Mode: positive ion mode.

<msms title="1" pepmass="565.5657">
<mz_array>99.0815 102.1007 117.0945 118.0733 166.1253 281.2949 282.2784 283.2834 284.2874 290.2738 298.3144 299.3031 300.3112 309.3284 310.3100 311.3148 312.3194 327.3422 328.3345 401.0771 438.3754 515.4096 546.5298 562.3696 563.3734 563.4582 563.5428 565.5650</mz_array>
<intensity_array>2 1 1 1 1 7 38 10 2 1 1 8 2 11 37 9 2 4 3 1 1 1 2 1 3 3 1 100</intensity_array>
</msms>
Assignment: Ion C36H73N2O2+, likely [M+H]+ of C36H72N2O2; structure open. Observed at 727 s.

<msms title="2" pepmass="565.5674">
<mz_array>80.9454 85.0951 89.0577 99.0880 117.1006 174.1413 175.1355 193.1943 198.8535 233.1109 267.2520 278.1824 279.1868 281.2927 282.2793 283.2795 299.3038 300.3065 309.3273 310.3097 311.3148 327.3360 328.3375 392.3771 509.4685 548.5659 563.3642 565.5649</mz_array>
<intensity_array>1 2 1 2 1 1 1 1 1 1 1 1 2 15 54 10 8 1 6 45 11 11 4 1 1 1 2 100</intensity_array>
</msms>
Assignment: The ion is C36H73N2O2+. A better scan would help confirm this. Observed at 728 s.

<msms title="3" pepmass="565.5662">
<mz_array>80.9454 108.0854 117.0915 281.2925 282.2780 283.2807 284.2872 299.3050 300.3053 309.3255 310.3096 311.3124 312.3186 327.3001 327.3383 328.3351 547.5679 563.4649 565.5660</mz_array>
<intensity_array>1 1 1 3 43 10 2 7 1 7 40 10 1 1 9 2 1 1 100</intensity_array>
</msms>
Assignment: Likely N-[2-(hexadecanoylamino)ethyl]octadecanamide, CCCCCCCCCCCCCCCCCC(=O)NCCNC(=O)CCCCCCCCCCCCCCC or a close isomer (C36H72N2O2, [M+H]+). Likely class: Fatty Acyls. Observed at 733 s.
Candidates for C36H72N2O2 [M+H]+, with the chance of each: N-[2-(hexadecanoylamino)ethyl]octadecanamide, CCCCCCCCCCCCCCCCCC(=O)NCCNC(=O)CCCCCCCCCCCCCCC, p=73%; something else, p=27%
Annotated peaks: 281.2925 = C18H37N2+; 282.2780 = C18H36NO+; 309.3255 = C20H41N2+; 310.3096 = C20H40NO+; 565.5660 = C36H73N2O2+ precursor

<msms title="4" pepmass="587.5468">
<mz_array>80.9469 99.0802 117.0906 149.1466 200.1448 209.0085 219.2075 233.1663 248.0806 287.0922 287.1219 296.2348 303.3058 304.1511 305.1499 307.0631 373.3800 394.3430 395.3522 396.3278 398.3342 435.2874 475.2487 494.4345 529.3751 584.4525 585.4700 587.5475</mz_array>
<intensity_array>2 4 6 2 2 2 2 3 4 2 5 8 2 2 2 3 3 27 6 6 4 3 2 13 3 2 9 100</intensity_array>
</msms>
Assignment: The ion is C36H72N2NaO2+. This ion alone may not settle the call. Observed at 734 s.

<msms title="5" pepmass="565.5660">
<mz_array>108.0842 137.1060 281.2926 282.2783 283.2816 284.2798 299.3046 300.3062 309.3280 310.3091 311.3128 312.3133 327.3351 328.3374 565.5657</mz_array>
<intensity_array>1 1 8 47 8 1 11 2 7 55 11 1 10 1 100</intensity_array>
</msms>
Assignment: Likely N-[2-(hexadecanoylamino)ethyl]octadecanamide, CCCCCCCCCCCCCCCCCC(=O)NCCNC(=O)CCCCCCCCCCCCCCC or a close isomer (C36H72N2O2, [M+H]+). Likely class: Fatty Acyls. Observed at 736 s.
Candidates for C36H72N2O2 [M+H]+, with the chance of each: N-[2-(hexadecanoylamino)ethyl]octadecanamide, CCCCCCCCCCCCCCCCCC(=O)NCCNC(=O)CCCCCCCCCCCCCCC, p=73%; something else, p=27%
Annotated peaks: 281.2926 = C18H37N2+; 282.2783 = C18H36NO+; 299.3046 = C18H39N2O+; 310.3091 = C20H40NO+; 327.3351 = C20H43N2O+; 565.5657 = C36H73N2O2+ precursor

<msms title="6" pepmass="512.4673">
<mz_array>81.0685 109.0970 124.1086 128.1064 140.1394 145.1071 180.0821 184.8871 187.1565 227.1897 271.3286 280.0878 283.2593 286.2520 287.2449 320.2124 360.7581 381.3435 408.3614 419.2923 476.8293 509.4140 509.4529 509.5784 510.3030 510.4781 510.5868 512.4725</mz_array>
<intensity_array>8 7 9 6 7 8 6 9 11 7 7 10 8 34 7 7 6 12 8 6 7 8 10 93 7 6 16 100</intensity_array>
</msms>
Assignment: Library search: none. No formula scored well. By mass alone: 145.1071 C5H13N4O+, 128.1064 C7H14NO+. Observed at 738 s.

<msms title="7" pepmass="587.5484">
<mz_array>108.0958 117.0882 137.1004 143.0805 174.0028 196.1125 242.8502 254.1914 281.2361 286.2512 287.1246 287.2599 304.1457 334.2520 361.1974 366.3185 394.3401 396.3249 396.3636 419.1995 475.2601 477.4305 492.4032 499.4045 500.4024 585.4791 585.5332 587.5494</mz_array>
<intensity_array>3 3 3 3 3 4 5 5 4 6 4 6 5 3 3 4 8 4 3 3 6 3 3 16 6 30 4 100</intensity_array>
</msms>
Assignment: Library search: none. No formula scored well. By mass alone: 143.0805 C6H11N2O2+. Observed at 740 s.

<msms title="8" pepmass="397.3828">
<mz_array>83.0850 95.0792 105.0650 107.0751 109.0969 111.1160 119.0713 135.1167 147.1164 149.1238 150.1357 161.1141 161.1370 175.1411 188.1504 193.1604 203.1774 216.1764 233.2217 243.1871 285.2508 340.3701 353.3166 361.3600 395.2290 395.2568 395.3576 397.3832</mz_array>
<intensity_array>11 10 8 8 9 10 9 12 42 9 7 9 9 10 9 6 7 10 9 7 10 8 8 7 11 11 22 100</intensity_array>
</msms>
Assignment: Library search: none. No formula scored well. Mass differences fit 2 H2O to 361.3600. By mass alone: 147.1164 C11H15+, 111.1160 C8H15+, 105.0650 C3H9N2O2+, 83.0850 C6H11+. Observed at 743 s.

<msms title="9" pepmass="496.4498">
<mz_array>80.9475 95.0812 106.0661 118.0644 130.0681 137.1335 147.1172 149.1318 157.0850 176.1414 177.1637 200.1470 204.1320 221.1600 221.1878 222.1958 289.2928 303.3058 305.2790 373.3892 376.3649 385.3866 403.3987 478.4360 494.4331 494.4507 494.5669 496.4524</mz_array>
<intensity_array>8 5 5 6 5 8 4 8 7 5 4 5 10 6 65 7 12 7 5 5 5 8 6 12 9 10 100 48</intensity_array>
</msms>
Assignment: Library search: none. No formula scored well. Mass differences fit H2O to 478.4360. By mass alone: 157.0850 C8H13O3+, 149.1318 C11H17+, 118.0644 C8H8N+. Observed at 751 s.

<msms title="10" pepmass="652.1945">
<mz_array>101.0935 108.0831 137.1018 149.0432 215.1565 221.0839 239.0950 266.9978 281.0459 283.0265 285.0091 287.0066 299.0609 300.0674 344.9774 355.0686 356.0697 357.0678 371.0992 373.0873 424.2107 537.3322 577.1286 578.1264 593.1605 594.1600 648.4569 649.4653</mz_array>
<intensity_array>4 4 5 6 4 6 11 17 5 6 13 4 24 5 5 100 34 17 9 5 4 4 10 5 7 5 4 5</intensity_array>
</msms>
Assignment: Likely siloxane background ion. Observed at 759 s.

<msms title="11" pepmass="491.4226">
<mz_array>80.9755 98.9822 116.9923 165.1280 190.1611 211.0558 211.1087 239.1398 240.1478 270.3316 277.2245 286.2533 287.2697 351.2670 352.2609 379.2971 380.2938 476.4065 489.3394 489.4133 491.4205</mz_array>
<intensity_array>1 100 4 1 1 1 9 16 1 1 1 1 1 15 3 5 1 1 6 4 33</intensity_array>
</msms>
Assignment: Ion C28H60O4P+, likely [M+H]+ of C28H59O4P; structure open. Some main peaks are unassigned, so the spectrum may be mixed. Observed at 762 s.

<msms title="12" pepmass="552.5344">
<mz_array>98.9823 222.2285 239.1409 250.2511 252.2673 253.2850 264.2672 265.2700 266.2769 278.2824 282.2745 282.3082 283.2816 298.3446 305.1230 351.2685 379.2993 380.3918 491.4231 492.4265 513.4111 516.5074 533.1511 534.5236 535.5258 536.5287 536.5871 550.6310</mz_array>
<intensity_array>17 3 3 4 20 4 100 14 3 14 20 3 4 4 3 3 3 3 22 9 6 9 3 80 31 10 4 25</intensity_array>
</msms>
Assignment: Ion formula probably C35H70NO3+. The call may need more than this one scan. Observed at 762 s.

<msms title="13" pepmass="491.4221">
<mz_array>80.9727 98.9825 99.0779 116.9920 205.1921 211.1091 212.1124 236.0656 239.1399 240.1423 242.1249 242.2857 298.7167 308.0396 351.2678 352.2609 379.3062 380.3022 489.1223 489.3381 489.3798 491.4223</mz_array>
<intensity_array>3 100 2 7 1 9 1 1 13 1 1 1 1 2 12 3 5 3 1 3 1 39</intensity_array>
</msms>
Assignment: Ion C28H60O4P+, likely [M+H]+ of C28H59O4P; structure open. Likely class: Organic phosphoric acids and derivatives. Observed at 763 s.
Candidates for C28H59O4P [M+H]+, with the chance of each: didecyl octyl phosphate, CCCCCCCCCCOP(=O)(OCCCCCCCC)OCCCCCCCCCC, p=40%; decyl dinonyl phosphate, CCCCCCCCCCOP(=O)(OCCCCCCCCC)OCCCCCCCCC, p=4%; dodecyl dioctyl phosphate, CCCCCCCCCCCCOP(=O)(OCCCCCCCC)OCCCCCCCC, p=4%; ditetradecyl hydrogen phosphate, CCCCCCCCCCCCCCOP(=O)(O)OCCCCCCCCCCCCCC, p=4%; something else, p=48%
Annotated peaks: 98.9825 = H4O4P+; 239.1399 = C10H24O4P+; 491.4223 = C28H60O4P+ precursor

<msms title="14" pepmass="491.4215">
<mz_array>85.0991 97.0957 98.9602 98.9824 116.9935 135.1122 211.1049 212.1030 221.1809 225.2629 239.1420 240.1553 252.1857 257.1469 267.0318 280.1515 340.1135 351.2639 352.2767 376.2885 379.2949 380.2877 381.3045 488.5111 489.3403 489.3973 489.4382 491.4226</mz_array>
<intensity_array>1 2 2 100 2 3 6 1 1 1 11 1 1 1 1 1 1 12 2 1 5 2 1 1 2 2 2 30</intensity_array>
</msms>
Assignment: Ion C28H60O4P+, likely [M+H]+ of C28H59O4P; structure open. Some main peaks are unassigned, so the spectrum may be mixed. Observed at 764 s.

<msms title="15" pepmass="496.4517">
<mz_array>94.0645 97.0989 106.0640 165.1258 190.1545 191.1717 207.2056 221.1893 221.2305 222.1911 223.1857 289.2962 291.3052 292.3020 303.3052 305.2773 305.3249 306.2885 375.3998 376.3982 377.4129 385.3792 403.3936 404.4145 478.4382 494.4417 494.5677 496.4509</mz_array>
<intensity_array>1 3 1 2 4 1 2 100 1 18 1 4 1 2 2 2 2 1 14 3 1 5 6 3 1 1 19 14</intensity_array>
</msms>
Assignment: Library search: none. Candidate ion formulas, none certain: C34H58NO+, score 0.58. The first would be C34H57NO as [M+H]+. Assuming C34H58NO+: assigned ions: 385.3792 C28H49+, 221.1893 C15H25O+. Observed at 772 s.

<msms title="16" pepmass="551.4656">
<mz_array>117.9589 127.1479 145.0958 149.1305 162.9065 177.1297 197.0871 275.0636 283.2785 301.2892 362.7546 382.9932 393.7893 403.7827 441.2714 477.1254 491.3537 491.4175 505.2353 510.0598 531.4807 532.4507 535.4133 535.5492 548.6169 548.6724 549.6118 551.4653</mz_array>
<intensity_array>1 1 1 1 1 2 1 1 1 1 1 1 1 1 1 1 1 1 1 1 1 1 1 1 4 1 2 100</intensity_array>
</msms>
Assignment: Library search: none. No formula scored well. By mass alone: 145.0958 C6H13N2O2+, 127.1479 C9H19+. Observed at 775 s.

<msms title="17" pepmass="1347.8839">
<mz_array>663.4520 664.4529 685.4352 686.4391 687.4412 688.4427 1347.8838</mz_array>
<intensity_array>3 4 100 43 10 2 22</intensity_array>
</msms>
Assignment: Ion formula probably C84H126NaO8P2+. This ion alone may not settle the call. Some main peaks are unassigned, so the spectrum may be mixed. Observed at 782 s.

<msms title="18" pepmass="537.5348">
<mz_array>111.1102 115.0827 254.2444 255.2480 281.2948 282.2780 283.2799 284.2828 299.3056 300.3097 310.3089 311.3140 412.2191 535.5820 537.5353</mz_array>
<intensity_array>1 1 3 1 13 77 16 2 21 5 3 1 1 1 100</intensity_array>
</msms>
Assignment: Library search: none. Candidate ion formulas, none certain: C34H69N2O2+, score 0.26. Observed at 785 s.

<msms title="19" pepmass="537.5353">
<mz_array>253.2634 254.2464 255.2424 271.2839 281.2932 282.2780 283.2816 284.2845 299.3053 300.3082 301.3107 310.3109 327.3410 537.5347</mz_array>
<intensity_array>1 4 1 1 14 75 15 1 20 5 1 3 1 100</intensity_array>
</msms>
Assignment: [M+H]+ of C34H68N2O2; a weak lead is N-[2-(hexadecanoylamino)ethyl]hexadecanamide, CCCCCCCCCCCCCCCC(=O)NCCNC(=O)CCCCCCCCCCCCCCC or something close to it. Likely class: Fatty Acyls. A better scan would help confirm this. Observed at 786 s.
Candidates for C34H68N2O2 [M+H]+, with the chance of each: N-[2-(hexadecanoylamino)ethyl]hexadecanamide, CCCCCCCCCCCCCCCC(=O)NCCNC(=O)CCCCCCCCCCCCCCC, p=64%; 2-hexyl-N-[2-(2-hexyldecanoylamino)ethyl]decanamide, CCCCCCCCC(CCCCCC)C(=O)NCCNC(=O)C(CCCCCC)CCCCCCCC, p=3%; something else, p=33%
Annotated peaks: 254.2464 = C16H32NO+; 281.2932 = C18H37N2+; 282.2780 = C18H36NO+; 537.5347 = C34H69N2O2+ precursor

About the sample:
Instrument: maXis
Run type: standard
Method: maXis
Material: monactin
Title: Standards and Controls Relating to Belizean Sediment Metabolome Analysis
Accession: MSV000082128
